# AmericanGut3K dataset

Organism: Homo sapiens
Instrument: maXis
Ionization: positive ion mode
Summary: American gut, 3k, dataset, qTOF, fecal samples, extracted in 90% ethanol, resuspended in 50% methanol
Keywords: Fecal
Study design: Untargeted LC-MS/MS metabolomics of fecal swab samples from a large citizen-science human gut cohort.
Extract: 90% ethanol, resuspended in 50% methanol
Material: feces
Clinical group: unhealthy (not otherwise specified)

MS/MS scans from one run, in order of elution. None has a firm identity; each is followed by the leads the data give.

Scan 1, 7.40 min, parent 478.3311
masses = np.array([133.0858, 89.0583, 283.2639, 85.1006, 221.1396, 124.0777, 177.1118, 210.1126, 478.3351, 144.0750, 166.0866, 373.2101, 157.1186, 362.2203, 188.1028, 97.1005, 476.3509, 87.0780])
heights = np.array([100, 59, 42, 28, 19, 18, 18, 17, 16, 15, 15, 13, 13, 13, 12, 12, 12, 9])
assignment = ["", "", "", "C6H13+", "", "", "", "C11H16NO3+", "", "", "C9H12NO2+", "", "", "", "", "C7H13+", "", ""]
C31H44NO3+; most likely C31H43NO3 as [M+H]+. No structure assigned. A better scan would help confirm this. (p = 0.81)

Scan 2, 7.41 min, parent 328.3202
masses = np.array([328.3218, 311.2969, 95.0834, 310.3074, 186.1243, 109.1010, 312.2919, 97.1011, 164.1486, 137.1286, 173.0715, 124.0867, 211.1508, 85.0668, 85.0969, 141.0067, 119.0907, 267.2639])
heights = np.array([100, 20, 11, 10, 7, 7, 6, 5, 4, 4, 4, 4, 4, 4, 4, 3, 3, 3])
Composition C20H42NO2+; not identified further.

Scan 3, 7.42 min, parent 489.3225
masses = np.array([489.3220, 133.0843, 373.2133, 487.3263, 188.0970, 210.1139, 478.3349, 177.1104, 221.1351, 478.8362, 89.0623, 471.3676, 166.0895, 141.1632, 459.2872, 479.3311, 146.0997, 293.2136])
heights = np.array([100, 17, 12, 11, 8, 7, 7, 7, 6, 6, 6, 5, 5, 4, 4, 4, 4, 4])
Small ions: 141.1632 C10H21+. No confident formula. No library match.

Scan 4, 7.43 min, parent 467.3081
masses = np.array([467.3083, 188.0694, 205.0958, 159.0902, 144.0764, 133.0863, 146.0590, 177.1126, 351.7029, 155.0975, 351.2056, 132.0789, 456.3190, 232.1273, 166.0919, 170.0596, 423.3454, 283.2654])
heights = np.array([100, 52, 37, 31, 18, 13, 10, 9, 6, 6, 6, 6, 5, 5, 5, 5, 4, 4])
Best ion formula, uncertain: C23H48O7P+. A better scan would help confirm this.

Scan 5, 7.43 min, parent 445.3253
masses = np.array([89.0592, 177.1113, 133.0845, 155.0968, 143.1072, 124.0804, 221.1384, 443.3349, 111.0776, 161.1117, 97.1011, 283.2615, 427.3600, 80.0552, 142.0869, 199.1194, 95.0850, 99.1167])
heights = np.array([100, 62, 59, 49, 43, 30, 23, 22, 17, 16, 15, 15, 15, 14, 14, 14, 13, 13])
Small ions: 99.1167 C7H15+, 97.1011 C7H13+, 95.0850 C7H11+, 89.0592 C4H9O2+. Possible markers: 89.0592 (polyethylene glycol unit). No confident formula. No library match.

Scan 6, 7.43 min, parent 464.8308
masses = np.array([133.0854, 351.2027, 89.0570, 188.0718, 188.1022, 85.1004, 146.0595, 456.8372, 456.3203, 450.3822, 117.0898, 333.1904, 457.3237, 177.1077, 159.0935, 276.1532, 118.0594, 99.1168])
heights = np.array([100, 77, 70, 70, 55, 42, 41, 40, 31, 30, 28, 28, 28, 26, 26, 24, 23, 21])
Small ions: 99.1168 C7H15+, 85.1004 C6H13+. No confident formula. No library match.

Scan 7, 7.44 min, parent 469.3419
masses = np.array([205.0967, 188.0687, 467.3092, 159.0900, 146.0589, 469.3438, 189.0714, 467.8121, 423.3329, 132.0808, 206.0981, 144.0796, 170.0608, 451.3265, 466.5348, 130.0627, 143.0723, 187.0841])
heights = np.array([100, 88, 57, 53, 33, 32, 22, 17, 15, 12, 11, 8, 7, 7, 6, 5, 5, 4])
assignment = ["C11H13N2O2+", "C11H10NO2+", "", "C10H11N2+", "C9H8NO+", "C29H45N2O3+ (precursor)", "", "", "C28H43N2O+ (CH2O2 lost)", "C9H10N+", "", "C10H10N+", "", "C29H43N2O2+ (H2O lost)", "", "", "", "C11H11N2O+"]
Tentatively the lipid FA 18:1 amide of tryptophan (C29H44N2O3, [M+H]+). (p = 0.57)

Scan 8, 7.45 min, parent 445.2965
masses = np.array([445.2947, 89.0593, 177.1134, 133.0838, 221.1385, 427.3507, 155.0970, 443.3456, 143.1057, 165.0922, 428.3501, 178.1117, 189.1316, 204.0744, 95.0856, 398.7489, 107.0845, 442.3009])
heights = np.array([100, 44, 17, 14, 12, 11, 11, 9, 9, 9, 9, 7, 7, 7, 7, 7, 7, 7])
Small ions: 95.0856 C7H11+, 89.0593 C4H9O2+. Possible markers: 89.0593 (polyethylene glycol unit). No confident formula. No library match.

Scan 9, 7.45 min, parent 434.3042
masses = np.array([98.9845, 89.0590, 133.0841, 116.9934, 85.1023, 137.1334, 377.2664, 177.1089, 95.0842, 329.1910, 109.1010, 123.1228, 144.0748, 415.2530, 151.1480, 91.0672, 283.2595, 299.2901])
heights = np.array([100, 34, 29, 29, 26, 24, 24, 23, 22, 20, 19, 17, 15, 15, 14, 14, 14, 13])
Small ions: 151.1480 C11H19+, 144.0748 C5H10N3O2+, 109.1010 C8H13+, 89.0590 C4H9O2+. Possible markers: 89.0590 (polyethylene glycol unit). No confident formula. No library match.

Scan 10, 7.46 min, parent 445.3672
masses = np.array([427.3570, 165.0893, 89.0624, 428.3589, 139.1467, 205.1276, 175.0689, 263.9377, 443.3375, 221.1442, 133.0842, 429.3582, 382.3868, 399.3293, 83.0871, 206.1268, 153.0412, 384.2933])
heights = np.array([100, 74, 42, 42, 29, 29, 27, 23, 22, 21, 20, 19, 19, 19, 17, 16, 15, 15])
Composition C29H49O3+; not identified further.

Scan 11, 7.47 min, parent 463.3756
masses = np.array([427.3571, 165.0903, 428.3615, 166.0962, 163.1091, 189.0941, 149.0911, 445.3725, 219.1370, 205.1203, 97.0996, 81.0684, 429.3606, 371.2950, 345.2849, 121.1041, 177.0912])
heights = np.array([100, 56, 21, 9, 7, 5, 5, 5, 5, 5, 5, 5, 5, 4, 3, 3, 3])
assignment = ["C29H47O2+ (2 H2O lost)", "C10H13O2+", "", "", "", "", "", "", "C14H19O2+", "C13H17O2+", "C7H13+", "C6H9+", "", "", "", "", ""]
[M+H]+ of C29H50O4; a weak lead is Cc1c(C)c2c(c(C)c1O)CCC(C)(CCCC(C)CCCC(C)(O)CCCC(C)(C)O)O2 or something close to it. Class: Prenol lipids. (p = 0.51).
Structure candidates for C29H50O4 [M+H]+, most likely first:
  Cc1c(C)c2c(c(C)c1O)CCC(C)(CCCC(C)CCCC(C)(O)CCCC(C)(C)O)O2 0.37
  CC1=C(C)C(=O)C(CCC(C)(O)CCCC(C)CCCC(C)CCCC(C)(C)O)=C(C)C1=O 0.10
  Cc1c(C)c2c(c(C)c1O)CCC(C)(CCCC(C)CC(O)CC(C)CCCC(C)(C)O)O2 0.09
  Cc1c(C)c2c(c(C)c1O)CC(O)C(C)(CCCC(C)CCCC(C)CCCC(C)CO)O2 (in silico) 0.04
  none of these 0.40

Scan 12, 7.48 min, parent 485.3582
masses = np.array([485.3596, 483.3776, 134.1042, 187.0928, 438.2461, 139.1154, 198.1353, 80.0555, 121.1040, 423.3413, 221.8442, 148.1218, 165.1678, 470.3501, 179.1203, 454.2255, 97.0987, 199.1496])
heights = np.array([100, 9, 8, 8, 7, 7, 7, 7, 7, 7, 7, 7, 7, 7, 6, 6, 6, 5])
Best ion formula, uncertain: C31H49O4+. A better scan would help confirm this.

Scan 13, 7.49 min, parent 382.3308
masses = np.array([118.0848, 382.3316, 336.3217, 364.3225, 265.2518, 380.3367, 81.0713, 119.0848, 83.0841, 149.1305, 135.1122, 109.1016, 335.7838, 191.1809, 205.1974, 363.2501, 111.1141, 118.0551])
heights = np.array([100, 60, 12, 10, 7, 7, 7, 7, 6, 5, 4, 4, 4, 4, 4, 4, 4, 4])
assignment = ["C5H12NO2+", "C23H44NO3+ (precursor)", "C22H42NO+ (CH2O2 lost)", "", "C18H33O+ (C5H11NO2 lost)", "", "", "C9H11+", "C6H11+", "C11H17+", "", "", "", "", "", "", "", ""]
Tentatively the lipid FA 18:1 amide of norvaline (C23H43NO3, [M+H]+). (p = 0.58)

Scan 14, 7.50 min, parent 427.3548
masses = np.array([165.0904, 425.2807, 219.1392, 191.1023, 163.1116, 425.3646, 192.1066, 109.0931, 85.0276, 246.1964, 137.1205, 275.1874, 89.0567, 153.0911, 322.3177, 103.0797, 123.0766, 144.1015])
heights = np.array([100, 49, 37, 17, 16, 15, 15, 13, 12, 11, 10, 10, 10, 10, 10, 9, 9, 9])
Best ion formula, uncertain: C29H47O2+.

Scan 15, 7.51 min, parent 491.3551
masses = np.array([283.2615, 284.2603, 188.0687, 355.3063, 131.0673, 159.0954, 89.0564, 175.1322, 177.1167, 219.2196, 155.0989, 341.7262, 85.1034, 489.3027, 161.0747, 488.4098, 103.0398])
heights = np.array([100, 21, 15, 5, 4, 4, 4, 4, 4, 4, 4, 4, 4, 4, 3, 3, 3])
assignment = ["C18H35O2+", "", "", "", "", "", "", "C9H19O3+", "", "", "", "", "", "", "", "", ""]
Best ion formula, uncertain: C26H51O8+. (p = 0.56).
Structure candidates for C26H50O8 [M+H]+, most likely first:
  CCCCCCCCCCCCCCCC(=O)OCCOCCOCCOCCOCC(=O)O 0.14
  none of these 0.86

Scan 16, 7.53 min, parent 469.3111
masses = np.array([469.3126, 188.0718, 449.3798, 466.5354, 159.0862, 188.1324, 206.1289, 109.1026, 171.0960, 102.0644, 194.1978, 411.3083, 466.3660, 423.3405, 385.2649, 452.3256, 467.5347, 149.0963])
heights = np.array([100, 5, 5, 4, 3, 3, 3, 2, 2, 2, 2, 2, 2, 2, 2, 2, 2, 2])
Best ion formula, uncertain: C26H45O7+. A better scan would help confirm this.

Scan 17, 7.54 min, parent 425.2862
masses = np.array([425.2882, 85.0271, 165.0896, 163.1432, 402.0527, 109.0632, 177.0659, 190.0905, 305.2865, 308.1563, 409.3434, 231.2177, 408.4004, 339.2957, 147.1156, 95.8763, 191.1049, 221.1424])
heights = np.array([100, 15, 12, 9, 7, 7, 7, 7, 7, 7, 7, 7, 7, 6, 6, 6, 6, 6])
Best ion formula, uncertain: C22H42NaO6+. A better scan would help confirm this.

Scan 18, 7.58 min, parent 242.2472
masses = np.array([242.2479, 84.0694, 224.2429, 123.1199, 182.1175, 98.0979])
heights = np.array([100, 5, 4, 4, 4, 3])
Composition C15H32NO+; not identified further. A better scan would help confirm this.

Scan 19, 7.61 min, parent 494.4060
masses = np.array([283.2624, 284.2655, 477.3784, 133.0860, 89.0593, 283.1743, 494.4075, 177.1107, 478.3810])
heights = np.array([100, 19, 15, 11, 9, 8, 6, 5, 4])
Composition C26H56NO7+; not identified further. Some main peaks are unassigned, so the spectrum may be mixed.

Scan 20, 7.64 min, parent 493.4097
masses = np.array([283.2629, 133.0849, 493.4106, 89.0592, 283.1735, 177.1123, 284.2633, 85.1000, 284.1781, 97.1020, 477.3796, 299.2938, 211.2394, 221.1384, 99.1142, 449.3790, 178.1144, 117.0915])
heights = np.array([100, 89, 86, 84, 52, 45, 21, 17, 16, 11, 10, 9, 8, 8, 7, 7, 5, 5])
assignment = ["", "", "C27H57O7+ (precursor)", "", "C12H27O7+", "", "", "C6H13+", "", "", "C26H53O7+ (CH4 lost)", "C19H39O2+ (C8H18O5 lost)", "C15H31+", "", "", "C25H53O6+ (C2H4O lost)", "", "C6H13O2+"]
C27H57O7+; most likely C27H56O7 as [M+H]+. No structure assigned. Class: Organooxygen compounds. (p = 0.93).
Structure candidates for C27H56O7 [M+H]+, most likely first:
  CCCCCCCCCCCCCCCOCCOCCOCCOCCOCCOCCO 0.45
  none of these 0.55

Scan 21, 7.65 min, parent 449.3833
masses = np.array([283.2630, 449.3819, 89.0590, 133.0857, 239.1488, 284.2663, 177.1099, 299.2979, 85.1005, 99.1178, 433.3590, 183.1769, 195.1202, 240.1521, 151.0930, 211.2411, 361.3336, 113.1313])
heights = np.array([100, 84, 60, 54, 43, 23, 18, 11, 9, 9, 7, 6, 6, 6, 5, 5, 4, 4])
assignment = ["", "C25H53O6+ (precursor)", "", "", "C10H23O6+", "", "", "", "C6H13+", "", "", "", "C8H19O5+", "", "", "C15H31+", "", "C8H17+"]
Composition C25H53O6+; not identified further. Class: Organooxygen compounds. (p = 0.93)

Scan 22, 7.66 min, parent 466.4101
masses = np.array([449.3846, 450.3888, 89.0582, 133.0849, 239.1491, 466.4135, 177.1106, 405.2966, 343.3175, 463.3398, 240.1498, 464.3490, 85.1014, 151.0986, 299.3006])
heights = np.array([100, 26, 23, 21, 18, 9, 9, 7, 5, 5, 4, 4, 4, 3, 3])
assignment = ["C25H53O6+ (NH3 lost)", "", "", "", "C10H23O6+", "", "", "", "", "", "", "", "", "", ""]
[M+NH4]+ of C25H52O6; a weak lead is CCCCCCCCCCCCCCCOCCOCCOCCOCCOCCO or something close to it. Class: Organooxygen compounds. (p = 0.56).
Structure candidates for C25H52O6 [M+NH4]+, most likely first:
  CCCCCCCCCCCCCCCOCCOCCOCCOCCOCCO 0.56
  none of these 0.44

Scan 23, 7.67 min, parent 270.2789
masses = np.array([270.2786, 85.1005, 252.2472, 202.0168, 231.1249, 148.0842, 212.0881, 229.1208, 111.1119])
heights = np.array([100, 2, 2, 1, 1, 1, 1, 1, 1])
Best ion formula, uncertain: C17H36NO+.

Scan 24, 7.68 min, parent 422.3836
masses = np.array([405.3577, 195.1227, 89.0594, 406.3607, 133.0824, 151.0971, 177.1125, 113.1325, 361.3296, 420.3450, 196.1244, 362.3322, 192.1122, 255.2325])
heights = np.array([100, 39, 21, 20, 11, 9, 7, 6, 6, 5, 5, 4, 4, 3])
assignment = ["C23H49O5+ (NH3 lost)", "C8H19O5+", "", "", "", "", "", "C8H17+", "C21H45O4+ (C2H7NO lost)", "", "", "", "", ""]
[M+NH4]+ of C23H48O5; a weak lead is 2-[2-[2-(2-pentadecoxyethoxy)ethoxy]ethoxy]ethanol, CCCCCCCCCCCCCCCOCCOCCOCCOCCO or something close to it. Class: Organooxygen compounds. (p = 0.62).
Structure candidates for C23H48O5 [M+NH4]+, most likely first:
  2-[2-[2-(2-pentadecoxyethoxy)ethoxy]ethoxy]ethanol, CCCCCCCCCCCCCCCOCCOCCOCCOCCO 0.62
  none of these 0.38

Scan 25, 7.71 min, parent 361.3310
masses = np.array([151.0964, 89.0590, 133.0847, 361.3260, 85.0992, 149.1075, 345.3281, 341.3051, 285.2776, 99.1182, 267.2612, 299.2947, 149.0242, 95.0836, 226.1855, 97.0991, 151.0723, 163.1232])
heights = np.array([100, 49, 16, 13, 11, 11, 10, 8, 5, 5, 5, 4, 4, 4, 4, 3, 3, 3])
assignment = ["C6H15O4+", "", "", "C21H45O4+ (precursor)", "", "", "", "", "C18H37O2+ (C3H8O2 lost)", "", "", "C19H39O2+ (C2H6O2 lost)", "", "", "", "", "", ""]
C21H45O4+; most likely C21H44O4 as [M+H]+. No structure assigned. A better scan would help confirm this. (p = 0.89).
Structure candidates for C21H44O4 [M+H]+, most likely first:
  2-[2-(2-pentadecoxyethoxy)ethoxy]ethanol, CCCCCCCCCCCCCCCOCCOCCOCCO 0.32
  2-[2-[2-(2-methyltetradecan-3-yloxy)ethoxy]ethoxy]ethanol, CCCCCCCCCCCC(OCCOCCOCCO)C(C)C 0.03
  none of these 0.65
